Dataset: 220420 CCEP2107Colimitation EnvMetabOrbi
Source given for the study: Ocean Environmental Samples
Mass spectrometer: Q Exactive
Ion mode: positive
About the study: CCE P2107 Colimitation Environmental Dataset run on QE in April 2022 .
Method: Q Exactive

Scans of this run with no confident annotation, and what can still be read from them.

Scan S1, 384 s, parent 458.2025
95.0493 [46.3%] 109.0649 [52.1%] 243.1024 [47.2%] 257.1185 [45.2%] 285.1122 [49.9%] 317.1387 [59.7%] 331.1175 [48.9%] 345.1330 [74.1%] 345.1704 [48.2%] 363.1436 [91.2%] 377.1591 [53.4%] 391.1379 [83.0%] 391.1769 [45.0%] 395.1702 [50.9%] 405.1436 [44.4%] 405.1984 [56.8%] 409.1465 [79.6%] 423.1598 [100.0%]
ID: Fragments: 391.1379 C20H23O8+, 363.1436 C19H23O7+. C21H32NO10+; most likely C21H28O10 as [M+NH4]+. No structure assigned.

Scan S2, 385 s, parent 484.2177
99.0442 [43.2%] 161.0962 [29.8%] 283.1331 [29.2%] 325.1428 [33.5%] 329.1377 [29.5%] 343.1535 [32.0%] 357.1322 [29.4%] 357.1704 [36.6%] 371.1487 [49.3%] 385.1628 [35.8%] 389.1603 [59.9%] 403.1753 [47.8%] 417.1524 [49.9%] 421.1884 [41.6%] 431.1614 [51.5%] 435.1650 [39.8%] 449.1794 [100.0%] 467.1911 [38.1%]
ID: Neutral losses: NH3 to 467.1911. Fragment formulas: 403.1753 C22H27O7+, 389.1603 C21H25O7+, 371.1487 C21H23O6+. C23H34NO10+; most likely C23H30O10 as [M+NH4]+. No structure assigned.

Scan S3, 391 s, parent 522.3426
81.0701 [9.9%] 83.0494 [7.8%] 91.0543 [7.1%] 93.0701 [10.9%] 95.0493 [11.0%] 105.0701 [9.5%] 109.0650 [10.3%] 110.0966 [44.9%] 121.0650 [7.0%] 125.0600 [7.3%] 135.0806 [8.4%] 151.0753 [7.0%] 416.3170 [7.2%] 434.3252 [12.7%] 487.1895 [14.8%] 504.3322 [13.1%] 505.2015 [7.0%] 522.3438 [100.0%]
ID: Neutral losses: H2O to 504.3322. Fragments: 504.3322 C29H46NO6+, 110.0966 C7H12N+. Tentative composition C29H48NO7+.

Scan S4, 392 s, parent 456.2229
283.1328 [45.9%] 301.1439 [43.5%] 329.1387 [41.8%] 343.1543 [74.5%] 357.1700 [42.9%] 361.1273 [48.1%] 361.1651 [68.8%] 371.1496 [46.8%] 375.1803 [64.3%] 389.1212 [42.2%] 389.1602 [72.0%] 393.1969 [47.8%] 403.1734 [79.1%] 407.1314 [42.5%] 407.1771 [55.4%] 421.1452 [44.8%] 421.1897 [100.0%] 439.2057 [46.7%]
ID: Fragment formulas: 389.1602 C21H25O7+, 375.1803 C21H27O6+, 361.1651 C20H25O6+, 343.1543 C20H23O5+. C22H34NO9+; most likely C22H30O9 as [M+NH4]+. No structure assigned.

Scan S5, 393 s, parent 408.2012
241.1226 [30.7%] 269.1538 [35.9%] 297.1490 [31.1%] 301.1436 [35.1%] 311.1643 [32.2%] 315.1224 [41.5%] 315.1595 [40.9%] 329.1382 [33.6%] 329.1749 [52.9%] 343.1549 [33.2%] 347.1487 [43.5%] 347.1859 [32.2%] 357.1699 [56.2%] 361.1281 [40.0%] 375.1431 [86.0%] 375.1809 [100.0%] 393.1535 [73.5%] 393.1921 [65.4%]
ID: Likely metal adduct ion.

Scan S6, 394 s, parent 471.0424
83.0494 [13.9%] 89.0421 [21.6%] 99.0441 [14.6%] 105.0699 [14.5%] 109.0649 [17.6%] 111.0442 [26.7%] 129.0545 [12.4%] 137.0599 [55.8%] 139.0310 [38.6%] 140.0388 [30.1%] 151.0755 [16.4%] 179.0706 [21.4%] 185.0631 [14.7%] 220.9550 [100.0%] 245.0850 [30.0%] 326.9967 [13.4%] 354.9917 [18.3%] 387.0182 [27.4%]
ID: Fragments with one fitting formula: 151.0755 C9H11O2+, 137.0599 C8H9O2+, 129.0545 C6H9O3+, 111.0442 C6H7O2+, 109.0649 C7H9O+, 105.0699 C8H9+, 99.0441 C5H7O2+, 83.0494 C5H7O+. Formula: undetermined. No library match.

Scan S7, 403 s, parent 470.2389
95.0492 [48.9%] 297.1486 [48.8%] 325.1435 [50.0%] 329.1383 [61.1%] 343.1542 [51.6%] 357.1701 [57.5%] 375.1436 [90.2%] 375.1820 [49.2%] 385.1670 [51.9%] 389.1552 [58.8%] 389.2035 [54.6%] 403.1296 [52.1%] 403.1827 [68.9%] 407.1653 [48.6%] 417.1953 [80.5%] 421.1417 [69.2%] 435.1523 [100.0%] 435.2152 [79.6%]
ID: Fragment formulas: 375.1436 C20H23O7+, 357.1701 C21H25O5+, 343.1542 C20H23O5+, 325.1435 C20H21O4+. C23H36NO9+; most likely C23H32O9 as [M+NH4]+. No structure assigned.

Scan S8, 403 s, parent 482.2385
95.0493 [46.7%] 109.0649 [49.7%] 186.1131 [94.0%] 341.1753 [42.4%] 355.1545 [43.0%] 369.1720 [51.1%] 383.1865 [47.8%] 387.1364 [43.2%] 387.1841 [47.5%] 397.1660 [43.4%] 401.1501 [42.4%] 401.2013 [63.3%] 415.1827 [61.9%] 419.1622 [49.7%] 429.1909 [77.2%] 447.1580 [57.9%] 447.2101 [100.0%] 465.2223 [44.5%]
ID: The ion is C24H36NO9+. A better scan would help confirm this.

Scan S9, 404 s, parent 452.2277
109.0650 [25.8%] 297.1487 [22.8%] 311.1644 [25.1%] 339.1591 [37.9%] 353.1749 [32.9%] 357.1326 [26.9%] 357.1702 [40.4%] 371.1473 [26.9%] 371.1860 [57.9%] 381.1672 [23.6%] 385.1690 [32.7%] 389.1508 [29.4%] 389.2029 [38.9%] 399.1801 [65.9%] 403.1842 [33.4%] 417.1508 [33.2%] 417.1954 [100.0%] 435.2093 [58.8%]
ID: Fragment formulas: 399.1801 C23H27O6+, 371.1860 C22H27O5+. C23H34NO8+; most likely C23H30O8 as [M+NH4]+. No structure assigned.

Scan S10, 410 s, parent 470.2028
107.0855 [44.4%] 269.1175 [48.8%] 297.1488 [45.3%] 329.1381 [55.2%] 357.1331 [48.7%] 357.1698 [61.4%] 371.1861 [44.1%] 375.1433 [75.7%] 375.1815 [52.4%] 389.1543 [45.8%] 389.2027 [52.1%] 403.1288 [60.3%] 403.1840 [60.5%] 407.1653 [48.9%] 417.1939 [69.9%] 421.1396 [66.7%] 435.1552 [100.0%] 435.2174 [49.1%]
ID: Fragments: 375.1433 C20H23O7+, 357.1698 C21H25O5+, 329.1381 C19H21O5+. The ion is C22H32NO10+.

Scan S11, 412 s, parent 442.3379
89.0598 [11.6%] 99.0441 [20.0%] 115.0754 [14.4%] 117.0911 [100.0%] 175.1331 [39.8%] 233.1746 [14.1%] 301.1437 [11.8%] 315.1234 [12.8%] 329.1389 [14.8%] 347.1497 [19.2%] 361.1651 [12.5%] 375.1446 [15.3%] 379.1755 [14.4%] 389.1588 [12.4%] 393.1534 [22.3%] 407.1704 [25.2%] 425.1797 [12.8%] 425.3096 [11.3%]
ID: Main product ions: 233.1746 C12H25O4+, 175.1331 C9H19O3+, 117.0911 C6H13O2+, 115.0754 C6H11O2+, 99.0441 C5H7O2+, 89.0598 C4H9O2+. [M+NH4]+ of C21H44O8; probably PPG (7), CC(O)COC(C)COC(C)COC(C)COC(C)COC(C)COC(C)CO or a near isomer. Some main peaks are unassigned, so the spectrum may be mixed.

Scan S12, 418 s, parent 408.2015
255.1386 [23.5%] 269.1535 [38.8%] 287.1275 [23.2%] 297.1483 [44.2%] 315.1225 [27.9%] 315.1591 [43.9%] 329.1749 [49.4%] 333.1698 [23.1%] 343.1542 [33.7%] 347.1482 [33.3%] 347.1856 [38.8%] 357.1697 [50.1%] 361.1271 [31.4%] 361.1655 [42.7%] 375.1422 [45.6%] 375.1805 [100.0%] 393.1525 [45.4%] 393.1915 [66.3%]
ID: Likely metal adduct ion.

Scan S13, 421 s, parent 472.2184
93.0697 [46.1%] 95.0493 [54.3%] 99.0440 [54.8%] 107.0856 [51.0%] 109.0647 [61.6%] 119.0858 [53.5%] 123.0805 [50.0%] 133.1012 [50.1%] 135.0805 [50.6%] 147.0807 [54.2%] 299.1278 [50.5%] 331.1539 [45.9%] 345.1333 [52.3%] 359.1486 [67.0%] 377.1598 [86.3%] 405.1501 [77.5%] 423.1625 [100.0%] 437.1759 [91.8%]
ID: Fragment formulas: 377.1598 C20H25O7+, 359.1486 C20H23O6+, 147.0807 C10H11O+, 109.0647 C7H9O+, 99.0440 C5H7O2+, 95.0493 C6H7O+. The ion is C22H34NO10+.

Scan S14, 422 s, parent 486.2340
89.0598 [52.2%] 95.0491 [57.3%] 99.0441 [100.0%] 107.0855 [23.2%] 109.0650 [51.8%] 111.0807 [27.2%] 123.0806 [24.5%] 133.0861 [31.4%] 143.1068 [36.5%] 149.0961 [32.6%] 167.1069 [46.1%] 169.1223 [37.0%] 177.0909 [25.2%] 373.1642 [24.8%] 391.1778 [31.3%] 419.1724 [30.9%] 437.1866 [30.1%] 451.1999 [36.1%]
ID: Assigned ions: 99.0441 C5H7O2+, 95.0491 C6H7O+. Tentative composition C23H36NO10+.

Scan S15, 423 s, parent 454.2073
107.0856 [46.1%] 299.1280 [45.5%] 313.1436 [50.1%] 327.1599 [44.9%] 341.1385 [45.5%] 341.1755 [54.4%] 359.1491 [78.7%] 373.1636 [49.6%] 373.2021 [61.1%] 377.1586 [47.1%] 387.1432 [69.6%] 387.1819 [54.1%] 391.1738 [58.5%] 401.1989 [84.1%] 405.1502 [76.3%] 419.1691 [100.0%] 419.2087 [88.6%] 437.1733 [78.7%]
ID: Fragment formulas: 387.1432 C21H23O7+, 359.1491 C20H23O6+, 341.1755 C21H25O4+, 313.1436 C19H21O4+. C22H32NO9+; most likely C22H28O9 as [M+NH4]+. No structure assigned.

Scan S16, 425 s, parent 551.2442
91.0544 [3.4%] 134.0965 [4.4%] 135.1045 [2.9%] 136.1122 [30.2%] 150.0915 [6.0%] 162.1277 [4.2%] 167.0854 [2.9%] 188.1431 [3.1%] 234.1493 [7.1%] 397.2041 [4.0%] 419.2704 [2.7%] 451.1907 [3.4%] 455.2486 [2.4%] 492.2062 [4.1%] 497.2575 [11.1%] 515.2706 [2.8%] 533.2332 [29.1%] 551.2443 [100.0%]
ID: Neutral losses: H2O to 533.2332. Fragments with one fitting formula: 162.1277 C11H16N+, 150.0915 C9H12NO+, 136.1122 C9H14N+, 134.0965 C9H12N+, 91.0544 C7H7+. Ranked ion formulas (unconfirmed): C29H41Cl2N2O4+ 0.28. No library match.

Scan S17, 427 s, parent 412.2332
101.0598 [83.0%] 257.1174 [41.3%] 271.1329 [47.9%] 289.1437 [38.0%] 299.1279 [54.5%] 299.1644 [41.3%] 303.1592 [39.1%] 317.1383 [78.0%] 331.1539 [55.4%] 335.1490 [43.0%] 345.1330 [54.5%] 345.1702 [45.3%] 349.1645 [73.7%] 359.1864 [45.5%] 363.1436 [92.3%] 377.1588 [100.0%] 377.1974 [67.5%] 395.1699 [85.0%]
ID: Neutral losses: H2O + NH3 to 377.1974. Assigned ions: 377.1974 C21H29O6+, 349.1645 C19H25O6+, 317.1383 C18H21O5+, 101.0598 C5H9O2+. C21H34NO7+; most likely C21H30O7 as [M+NH4]+. No structure assigned.

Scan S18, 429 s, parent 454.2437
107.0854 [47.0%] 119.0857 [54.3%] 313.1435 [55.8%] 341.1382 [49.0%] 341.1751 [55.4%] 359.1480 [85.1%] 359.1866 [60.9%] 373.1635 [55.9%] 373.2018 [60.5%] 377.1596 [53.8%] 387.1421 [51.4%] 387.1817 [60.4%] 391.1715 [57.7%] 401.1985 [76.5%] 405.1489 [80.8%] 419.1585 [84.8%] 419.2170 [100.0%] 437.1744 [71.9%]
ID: Peaks explained: 373.2018 C22H29O5+, 359.1866 C21H27O5+. C23H36NO8+; most likely C23H32O8 as [M+NH4]+. No structure assigned.

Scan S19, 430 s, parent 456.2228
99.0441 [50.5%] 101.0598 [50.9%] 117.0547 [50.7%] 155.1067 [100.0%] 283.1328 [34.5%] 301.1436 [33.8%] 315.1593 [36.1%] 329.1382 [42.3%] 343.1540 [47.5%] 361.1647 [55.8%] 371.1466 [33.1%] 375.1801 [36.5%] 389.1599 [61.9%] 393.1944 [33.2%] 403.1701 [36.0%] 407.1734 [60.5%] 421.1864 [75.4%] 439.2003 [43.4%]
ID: Neutral losses: H2O + NH3 to 421.1864. Fragment formulas: 421.1864 C22H29O8+, 389.1599 C21H25O7+, 155.1067 C9H15O2+. C22H34NO9+; most likely C22H30O9 as [M+NH4]+. No structure assigned.

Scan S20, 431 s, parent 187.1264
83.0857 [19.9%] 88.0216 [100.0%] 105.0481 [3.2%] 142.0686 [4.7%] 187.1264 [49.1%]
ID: Assigned ions: 142.0686 C7H12NS+, 88.0216 C3H6NS+, 83.0857 C6H11+. [M+H]+ of C9H18N2S, probably 3-cyclohexyl-1,1-dimethylthiourea, CN(C)C(=S)NC1CCCCC1.
Structure candidates for C9H18N2S [M+H]+, most likely first: 0.76 3-cyclohexyl-1,1-dimethylthiourea, CN(C)C(=S)NC1CCCCC1; 0.24 something else

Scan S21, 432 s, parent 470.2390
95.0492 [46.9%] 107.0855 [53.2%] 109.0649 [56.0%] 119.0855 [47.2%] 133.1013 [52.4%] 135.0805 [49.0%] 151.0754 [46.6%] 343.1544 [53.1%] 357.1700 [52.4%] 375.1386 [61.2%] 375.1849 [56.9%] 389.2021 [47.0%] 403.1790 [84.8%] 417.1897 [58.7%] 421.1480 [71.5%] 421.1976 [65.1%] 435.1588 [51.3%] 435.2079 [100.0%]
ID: Peaks explained: 343.1544 C20H23O5+, 109.0649 C7H9O+, 107.0855 C8H11+. C23H36NO9+; most likely C23H32O9 as [M+NH4]+. No structure assigned.

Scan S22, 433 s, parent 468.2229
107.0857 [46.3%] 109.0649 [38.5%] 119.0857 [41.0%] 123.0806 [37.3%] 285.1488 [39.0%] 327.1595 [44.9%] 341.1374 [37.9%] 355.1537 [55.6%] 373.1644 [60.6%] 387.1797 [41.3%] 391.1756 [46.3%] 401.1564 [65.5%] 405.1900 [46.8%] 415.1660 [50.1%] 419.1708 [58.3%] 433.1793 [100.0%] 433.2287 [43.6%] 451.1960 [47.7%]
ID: Neutral losses: NH3 to 451.1960. Main product ions: 419.1708 C22H27O8+, 373.1644 C21H25O6+. The ion is C23H34NO9+.

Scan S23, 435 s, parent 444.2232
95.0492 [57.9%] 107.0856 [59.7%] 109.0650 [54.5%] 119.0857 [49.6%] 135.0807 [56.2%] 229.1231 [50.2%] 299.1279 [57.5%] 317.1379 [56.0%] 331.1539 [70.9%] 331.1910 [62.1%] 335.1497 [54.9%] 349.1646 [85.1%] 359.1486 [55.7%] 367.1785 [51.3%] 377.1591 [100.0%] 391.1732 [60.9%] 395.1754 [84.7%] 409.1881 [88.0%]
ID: Fragments: 377.1591 C20H25O7+, 349.1646 C19H25O6+. C21H34NO9+; most likely C21H30O9 as [M+NH4]+. No structure assigned.

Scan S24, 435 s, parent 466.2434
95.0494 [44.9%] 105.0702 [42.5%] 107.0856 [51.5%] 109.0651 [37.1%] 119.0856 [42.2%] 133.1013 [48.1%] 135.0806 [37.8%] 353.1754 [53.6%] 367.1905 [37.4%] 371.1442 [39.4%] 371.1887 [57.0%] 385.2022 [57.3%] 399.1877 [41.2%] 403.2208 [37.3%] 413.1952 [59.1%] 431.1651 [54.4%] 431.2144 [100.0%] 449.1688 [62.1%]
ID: The ion is C24H36NO8+. A better scan would help confirm this.

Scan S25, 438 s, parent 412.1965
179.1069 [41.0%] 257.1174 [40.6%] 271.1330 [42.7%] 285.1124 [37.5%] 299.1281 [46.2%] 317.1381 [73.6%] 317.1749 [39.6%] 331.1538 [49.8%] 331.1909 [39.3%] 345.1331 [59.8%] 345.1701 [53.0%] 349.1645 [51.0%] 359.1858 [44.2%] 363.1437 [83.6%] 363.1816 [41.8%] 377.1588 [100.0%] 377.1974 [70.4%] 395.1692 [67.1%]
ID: Neutral losses: NH3 to 395.1692, H2O + NH3 to 377.1588. Ranked ion formulas (unconfirmed): C20H30NO8+ 0.81. If C20H30NO8+: fragments: 377.1588 C20H25O7+, 363.1437 C19H23O7+, 345.1331 C19H21O6+, 317.1381 C18H21O5+. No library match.
